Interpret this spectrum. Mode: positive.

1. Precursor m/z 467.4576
86.0956 9 C5H12N+
183.1757 2
240.2312 3 C15H30NO+
257.2577 4 C15H33N2O+
268.2632 11 C17H34NO+
269.2653 3
285.2896 34 C17H37N2O+
286.2932 8
313.3216 5
314.3235 1
467.4570 100 C29H59N2O2+ precursor
Annotation: Tentatively N-[5-(dodecanoylamino)pentyl]dodecanamide, CCCCCCCCCCCC(=O)NCCCCCNC(=O)CCCCCCCCCCC or a related isomer (C29H58N2O2, [M+H]+). Eluted at 8.2 min.
Candidates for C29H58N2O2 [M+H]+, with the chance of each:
N-[5-(dodecanoylamino)pentyl]dodecanamide, CCCCCCCCCCCC(=O)NCCCCCNC(=O)CCCCCCCCCCC, p=0.65
not listed, p=0.35

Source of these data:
Species: Homo sapiens
Mass spectrometer: maXis
Study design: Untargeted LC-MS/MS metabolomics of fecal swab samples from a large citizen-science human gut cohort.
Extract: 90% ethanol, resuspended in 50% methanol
Material: feces
Clinical group: unhealthy (not otherwise specified)
Study: AmericanGut3K dataset
MassIVE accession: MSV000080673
